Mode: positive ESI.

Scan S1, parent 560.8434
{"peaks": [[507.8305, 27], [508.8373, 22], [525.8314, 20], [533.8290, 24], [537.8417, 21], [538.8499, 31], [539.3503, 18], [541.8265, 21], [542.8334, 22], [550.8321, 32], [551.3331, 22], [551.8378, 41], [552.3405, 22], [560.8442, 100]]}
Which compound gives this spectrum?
Reads as inorganic or metal-containing ion. Estimated probability 0.80. Retention 10.0 min.

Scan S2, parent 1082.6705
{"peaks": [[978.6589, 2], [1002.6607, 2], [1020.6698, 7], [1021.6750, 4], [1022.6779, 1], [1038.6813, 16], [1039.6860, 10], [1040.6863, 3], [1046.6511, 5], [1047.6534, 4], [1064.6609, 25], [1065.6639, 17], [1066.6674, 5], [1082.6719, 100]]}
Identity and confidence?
Tentatively Shurimycin A, CNC(=N)NCCCC=CCCCC(C)C1OC(=O)C=CC=CC(C)C(O)CC(O)C(C)C(O)CCC(C)C(O)CC2(O)OC(CC(OC(=O)CC(=O)O)CC(O)CC(O)C(C)C(O)C(C)=CC=CC1C)CC(O)C2O or a related isomer (C56H95N3O17, [M+H]+). Estimated probability 0.52. Retention 10.2 min.
Fragment ions: m/z 1082.6719 C56H96N3O17+ precursor | m/z 1064.6609 C56H94N3O16+ loss of H2O | m/z 1046.6511 C56H92N3O15+ loss of 2 H2O | m/z 1038.6813 C55H96N3O15+ loss of CO2
Ranked candidates for C56H95N3O17 [M+H]+: CN=C(NC)NCCCC=CCCCC(C)C1OC(=O)C=CC=CC(C)C(O)CC(O)C(C)C(O)CCC(C)C(O)CC2(O)OC(CC(OC(=O)CC(=O)O)CC(O)CC(O)CC(O)C(C)=CC=CC1C)CC(O)C2O 0.11 | Azalomycin F4, CN=C(N)NCCCC=CCCCC(C)C1OC(=O)C(C)=CC=CC(C)C(O)CC(O)C(C)C(O)CCC(C)C(O)CC2(O)OC(CC(O)CC(OC(=O)CC(=O)O)CC(O)CC(O)C(C)=CC=CC1C)CC(O)C2O 0.08 | Azalomycin F4a, CN=C(N)NCCCC=CCCCC(C)C1OC(=O)C(C)=CC=CC(C)C(O)CC(O)C(C)C(O)CCC(C)C(O)CC2(O)OC(CC(OC(=O)CC(=O)O)CC(O)CC(O)CC(O)C(C)=CC=CC1C)CC(O)C2O 0.06 | Shurimycin A, CNC(=N)NCCCC=CCCCC(C)C1OC(=O)C=CC=CC(C)C(O)CC(O)C(C)C(O)CCC(C)C(O)CC2(O)OC(CC(OC(=O)CC(=O)O)CC(O)CC(O)C(C)C(O)C(C)=CC=CC1C)CC(O)C2O 0.04 | something else 0.71

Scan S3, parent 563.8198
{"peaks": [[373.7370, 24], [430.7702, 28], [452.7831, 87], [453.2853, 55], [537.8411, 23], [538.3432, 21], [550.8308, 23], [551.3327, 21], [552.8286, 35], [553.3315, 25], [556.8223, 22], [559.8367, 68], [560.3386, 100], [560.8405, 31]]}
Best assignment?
Reads as inorganic or metal-containing ion. Estimated probability 0.80. Retention 10.2 min.

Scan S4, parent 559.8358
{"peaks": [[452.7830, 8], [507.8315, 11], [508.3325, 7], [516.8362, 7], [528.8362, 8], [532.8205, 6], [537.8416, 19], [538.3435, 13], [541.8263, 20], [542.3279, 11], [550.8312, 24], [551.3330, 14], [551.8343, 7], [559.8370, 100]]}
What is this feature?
Reads as inorganic or metal-containing ion. Estimated probability 0.80. Retention 10.2 min.

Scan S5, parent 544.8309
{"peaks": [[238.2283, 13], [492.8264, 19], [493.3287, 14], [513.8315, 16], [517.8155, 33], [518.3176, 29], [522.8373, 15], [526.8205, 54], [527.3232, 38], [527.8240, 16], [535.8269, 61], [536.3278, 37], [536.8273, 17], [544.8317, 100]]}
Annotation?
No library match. No confident formula. Neutral losses: H2O to 526.8205. Retention 10.3 min.

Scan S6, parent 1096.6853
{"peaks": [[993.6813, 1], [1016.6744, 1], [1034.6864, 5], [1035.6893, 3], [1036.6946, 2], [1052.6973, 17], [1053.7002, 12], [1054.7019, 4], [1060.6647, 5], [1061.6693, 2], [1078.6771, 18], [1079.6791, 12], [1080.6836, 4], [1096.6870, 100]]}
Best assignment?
Tentatively UNII-H7Q3DUM9N6, CN=C(NC)NCCCC=CCCCC(C)C1OC(=O)C(C)=CC=CC(C)C(O)CC(O)C(C)C(O)CCC(C)C(O)CC2(O)OC(CC(OC(=O)CC(=O)O)CC(O)CC(O)CC(O)C(C)=CC=CC1C)CC(O)C2O or a related isomer (C57H97N3O17, [M+H]+). Estimated probability 0.52. Retention 10.3 min.
Fragment ions: m/z 1096.6870 C57H98N3O17+ precursor | m/z 1078.6771 C57H96N3O16+ loss of H2O | m/z 1060.6647 C57H94N3O15+ loss of 2 H2O | m/z 1052.6973 C56H98N3O15+ loss of CO2
Ranked candidates for C57H97N3O17 [M+H]+: UNII-H7Q3DUM9N6, CN=C(NC)NCCCC=CCCCC(C)C1OC(=O)C(C)=CC=CC(C)C(O)CC(O)C(C)C(O)CCC(C)C(O)CC2(O)OC(CC(OC(=O)CC(=O)O)CC(O)CC(O)CC(O)C(C)=CC=CC1C)CC(O)C2O 0.09 | CN=C(NC)NCCCC=CCCCC(C)C1OC(=O)C(C)=CC=CC(C)C(O)CC(O)C(C)C(O)CCC(C)C(O)CC2(O)OC(CC(O)CC(OC(=O)CC(=O)O)CC(O)CC(O)C(C)=CC=CC1C)CC(O)C2O 0.09 | Shurimycin B, CN=C(NC)NCCCC=CCCCC(C)C1OC(=O)C=CC=CC(C)C(O)CC(O)C(C)C(O)CCC(C)C(O)CC2(O)OC(CC(OC(=O)CC(=O)O)CC(O)CC(O)C(C)C(O)C(C)=CC=CC1C)CC(O)C2O 0.09 | CCC1C=CC=C(C)C(O)CC(O)CC(O)CC(OC(=O)CC(=O)O)CC(O)CC(O)C(O)C(=O)CC(O)C(C)CCC(O)C(C)C(O)CC(O)C(C)C=CC=C(C)C(=O)OC1C(C)CCCC=CCCCNC(=N)NC 0.06 | something else 0.67

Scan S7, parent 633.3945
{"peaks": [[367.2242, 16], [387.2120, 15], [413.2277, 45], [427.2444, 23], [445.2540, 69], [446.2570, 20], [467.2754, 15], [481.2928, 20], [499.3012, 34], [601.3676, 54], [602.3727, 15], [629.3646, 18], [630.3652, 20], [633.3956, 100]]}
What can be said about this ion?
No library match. No confident formula. Neutral losses: CH4O to 601.3676. Retention 10.4 min.

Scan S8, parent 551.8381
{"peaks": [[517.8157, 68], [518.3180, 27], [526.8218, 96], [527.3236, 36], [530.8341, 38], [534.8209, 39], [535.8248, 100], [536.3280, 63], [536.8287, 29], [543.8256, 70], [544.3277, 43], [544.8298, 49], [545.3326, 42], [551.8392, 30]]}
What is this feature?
Reads as inorganic or metal-containing ion. Estimated probability 0.80. Retention 10.5 min.

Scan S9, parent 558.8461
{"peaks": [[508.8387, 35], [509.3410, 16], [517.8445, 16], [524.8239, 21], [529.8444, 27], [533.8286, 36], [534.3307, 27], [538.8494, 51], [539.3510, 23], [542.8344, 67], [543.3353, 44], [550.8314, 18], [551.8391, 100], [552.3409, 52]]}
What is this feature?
Reads as inorganic or metal-containing ion. Estimated probability 0.80. Retention 10.5 min.

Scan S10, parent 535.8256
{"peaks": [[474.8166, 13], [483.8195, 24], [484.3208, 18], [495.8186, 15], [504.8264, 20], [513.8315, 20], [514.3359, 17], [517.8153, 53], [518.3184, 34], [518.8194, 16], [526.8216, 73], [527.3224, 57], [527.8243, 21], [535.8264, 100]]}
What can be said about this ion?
Reads as inorganic or metal-containing ion. Estimated probability 0.80. Retention 10.5 min.

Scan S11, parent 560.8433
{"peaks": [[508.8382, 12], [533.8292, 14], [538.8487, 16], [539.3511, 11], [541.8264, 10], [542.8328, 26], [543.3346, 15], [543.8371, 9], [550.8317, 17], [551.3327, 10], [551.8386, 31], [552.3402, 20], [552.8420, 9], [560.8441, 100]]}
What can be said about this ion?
Reads as inorganic or metal-containing ion. Estimated probability 0.80. Retention 10.5 min.

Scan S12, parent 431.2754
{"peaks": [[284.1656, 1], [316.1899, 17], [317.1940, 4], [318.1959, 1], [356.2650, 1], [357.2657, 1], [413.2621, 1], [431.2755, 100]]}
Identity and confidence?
Composition C24H40NaO5+; not identified further. Another ion of the same compound would help confirm this. Retention 10.6 min.

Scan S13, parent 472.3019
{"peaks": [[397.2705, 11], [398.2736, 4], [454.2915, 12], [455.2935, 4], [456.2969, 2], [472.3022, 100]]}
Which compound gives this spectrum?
Tentatively glycodeoxycholic acid, CC(CCC(=O)NCC(=O)O)C1CCC2C3CCC4CC(O)CCC4(C)C3CC(O)C12C (C26H43NO5, [M+Na]+). Estimated probability 0.68. Retention 10.7 min.
Fragment ions: m/z 472.3022 C26H43NNaO5+ precursor | m/z 454.2915 C26H41NNaO4+ loss of H2O | m/z 397.2705 C24H38NaO3+ loss of C2H5NO2
Ranked candidates for C26H43NO5 [M+Na]+: glycodeoxycholic acid, CC(CCC(=O)NCC(=O)O)C1CCC2C3CCC4CC(O)CCC4(C)C3CC(O)C12C 0.68 | Glycoursodeoxycholic acid, CC(CCC(=O)NCC(=O)O)C1CCC2C3C(O)CC4CC(O)CCC4(C)C3CCC12C 0.04 | Glycohyodeoxycholic acid, CC(CCC(=O)NCC(=O)O)C1CCC2C3CC(O)C4CC(O)CCC4(C)C3CCC12C 0.04 | something else 0.24

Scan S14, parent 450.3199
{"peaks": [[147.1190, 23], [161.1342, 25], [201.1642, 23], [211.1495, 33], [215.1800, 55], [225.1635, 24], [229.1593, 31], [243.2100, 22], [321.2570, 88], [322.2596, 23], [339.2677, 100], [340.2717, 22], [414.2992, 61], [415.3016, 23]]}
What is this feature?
[M+H]+ of C26H43NO5, probably Glycoursodeoxycholic acid, CC(CCC(=O)NCC(=O)O)C1CCC2C3C(O)CC4CC(O)CCC4(C)C3CCC12C. Estimated probability 0.80. Retention 10.7 min.
Fragment ions: m/z 414.2992 C26H40NO3+ loss of 2 H2O | m/z 339.2677 C24H35O+ | m/z 321.2570 C24H33+ | m/z 243.2100 C18H27+ | m/z 229.1593 C16H21O+ | m/z 225.1635 C17H21+ | m/z 215.1800 C16H23+ | m/z 211.1495 C16H19+ | m/z 201.1642 C15H21+ | m/z 161.1342 C12H17+ | m/z 147.1190 C11H15+
Ranked candidates for C26H43NO5 [M+H]+: Glycoursodeoxycholic acid, CC(CCC(=O)NCC(=O)O)C1CCC2C3C(O)CC4CC(O)CCC4(C)C3CCC12C 0.80 | glycodeoxycholic acid, CC(CCC(=O)NCC(=O)O)C1CCC2C3CCC4CC(O)CCC4(C)C3CC(O)C12C 0.03 | something else 0.17

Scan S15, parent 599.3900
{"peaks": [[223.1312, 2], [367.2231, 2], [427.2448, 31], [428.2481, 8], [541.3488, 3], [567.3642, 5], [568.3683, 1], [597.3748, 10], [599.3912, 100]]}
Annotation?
Likely formula C34H56O7 ([M+Na]+, ion C34H56NaO7+). Estimated probability 0.80. Retention 11.3 min.
Fragment ions: m/z 599.3912 C34H56NaO7+ precursor | m/z 567.3642 C33H52NaO6+ loss of CH4O | m/z 427.2448 C24H36NaO5+ | m/z 367.2231 C22H32NaO3+
Ranked candidates for C34H56O7 [M+Na]+: Defumarylhygrolidin, CCC1OC(O)(C(C)C(O)C(C)C2OC(=O)C(C)=CC(C)=CC(C)C(O)C(C)CC(C)=CC=CC2OC)CCC1C 0.23 | something else 0.77

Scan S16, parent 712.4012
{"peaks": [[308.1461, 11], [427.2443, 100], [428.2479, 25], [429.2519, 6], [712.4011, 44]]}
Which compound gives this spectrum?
Tentatively Hygrolidin amide, CCC1OC(O)(C(C)C(O)C(C)C2OC(=O)C(C)=CC(C)=CC(C)C(O)C(C)CC(C)=CC=CC2OC)CC(OC(=O)C=CC(N)=O)C1C (C38H59NO10, [M+Na]+). Estimated probability 0.65. Retention 11.6 min.
Ranked candidates for C38H59NO10 [M+Na]+: Hygrolidin amide, CCC1OC(O)(C(C)C(O)C(C)C2OC(=O)C(C)=CC(C)=CC(C)C(O)C(C)CC(C)=CC=CC2OC)CC(OC(=O)C=CC(N)=O)C1C 0.65 | something else 0.35

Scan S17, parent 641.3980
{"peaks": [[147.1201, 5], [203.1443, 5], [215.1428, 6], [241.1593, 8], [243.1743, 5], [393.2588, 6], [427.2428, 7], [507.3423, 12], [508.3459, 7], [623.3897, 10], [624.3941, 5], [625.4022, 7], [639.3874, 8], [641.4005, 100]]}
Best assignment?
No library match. No confident formula. Neutral losses: H2O to 623.3897. Retention 11.6 min.

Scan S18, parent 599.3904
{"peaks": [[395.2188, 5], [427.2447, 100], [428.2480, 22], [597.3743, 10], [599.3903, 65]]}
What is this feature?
Likely formula C34H56O7 ([M+Na]+, ion C34H56NaO7+). Estimated probability 0.82. Retention 11.7 min.
Fragment ions: m/z 599.3903 C34H56NaO7+ precursor | m/z 427.2447 C24H36NaO5+ | m/z 395.2188 C23H32NaO4+
Ranked candidates for C34H56O7 [M+Na]+: Defumarylhygrolidin, CCC1OC(O)(C(C)C(O)C(C)C2OC(=O)C(C)=CC(C)=CC(C)C(O)C(C)CC(C)=CC=CC2OC)CCC1C 0.23 | something else 0.77

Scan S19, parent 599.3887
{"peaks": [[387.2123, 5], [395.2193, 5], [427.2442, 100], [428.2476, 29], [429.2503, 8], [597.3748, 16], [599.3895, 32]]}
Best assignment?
Likely formula C34H56O7 ([M+Na]+, ion C34H56NaO7+). Estimated probability 0.82. Retention 12.4 min.
Fragment ions: m/z 599.3895 C34H56NaO7+ precursor | m/z 427.2442 C24H36NaO5+ | m/z 395.2193 C23H32NaO4+ | m/z 387.2123 C21H32NaO5+
Ranked candidates for C34H56O7 [M+Na]+: Defumarylhygrolidin, CCC1OC(O)(C(C)C(O)C(C)C2OC(=O)C(C)=CC(C)=CC(C)C(O)C(C)CC(C)=CC=CC2OC)CCC1C 0.23 | something else 0.77

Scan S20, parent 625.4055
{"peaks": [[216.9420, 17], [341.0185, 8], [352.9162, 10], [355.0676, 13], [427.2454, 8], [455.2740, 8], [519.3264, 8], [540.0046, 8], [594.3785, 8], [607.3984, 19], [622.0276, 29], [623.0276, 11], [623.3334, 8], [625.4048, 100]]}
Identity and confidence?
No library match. No confident formula. Neutral losses: H2O to 607.3984. Retention 12.6 min.

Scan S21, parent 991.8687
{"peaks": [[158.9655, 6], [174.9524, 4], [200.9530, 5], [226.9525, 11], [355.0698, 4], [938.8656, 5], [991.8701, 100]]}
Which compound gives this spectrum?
Reads as siloxane background ion. A better scan would help confirm this. Estimated probability 0.93. Retention 13.6 min.

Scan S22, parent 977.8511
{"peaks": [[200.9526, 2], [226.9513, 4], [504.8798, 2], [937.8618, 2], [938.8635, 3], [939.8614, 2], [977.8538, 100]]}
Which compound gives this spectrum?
Reads as siloxane background ion. A better scan would help confirm this. Estimated probability 0.93. Retention 13.9 min.

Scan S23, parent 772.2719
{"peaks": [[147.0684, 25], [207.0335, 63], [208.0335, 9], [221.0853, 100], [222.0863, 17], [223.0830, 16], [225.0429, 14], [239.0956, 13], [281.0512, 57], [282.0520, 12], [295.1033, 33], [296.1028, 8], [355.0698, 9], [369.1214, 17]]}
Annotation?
Reads as siloxane background ion. Estimated probability 0.95. Retention 14.3 min.

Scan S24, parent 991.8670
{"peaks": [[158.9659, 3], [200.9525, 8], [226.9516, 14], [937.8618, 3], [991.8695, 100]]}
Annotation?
Reads as siloxane background ion. A better scan would help confirm this. Estimated probability 0.93. Retention 14.5 min.

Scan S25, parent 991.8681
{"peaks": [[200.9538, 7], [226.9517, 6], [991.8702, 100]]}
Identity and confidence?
Reads as siloxane background ion. A better scan would help confirm this. Estimated probability 0.93. Retention 14.8 min.

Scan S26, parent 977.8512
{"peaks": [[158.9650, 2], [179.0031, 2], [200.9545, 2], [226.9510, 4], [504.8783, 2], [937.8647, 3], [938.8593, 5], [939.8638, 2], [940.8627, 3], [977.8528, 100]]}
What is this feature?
Reads as siloxane background ion. A better scan would help confirm this. Estimated probability 0.93. Retention 15.4 min.

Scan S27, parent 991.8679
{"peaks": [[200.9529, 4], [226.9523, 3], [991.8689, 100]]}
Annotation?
Reads as siloxane background ion. A better scan would help confirm this. Estimated probability 0.93. Retention 15.4 min.

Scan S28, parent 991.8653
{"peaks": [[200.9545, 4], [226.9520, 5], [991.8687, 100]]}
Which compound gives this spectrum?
Reads as siloxane background ion. A better scan would help confirm this. Estimated probability 0.93. Retention 15.5 min.

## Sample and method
Source: Streptomyces
Acquired on: Bruker maXis ESI Quadrupole TOF
Medium: YPM agar
Material: agar culture extract
Extract: methanol, solid phase extraction
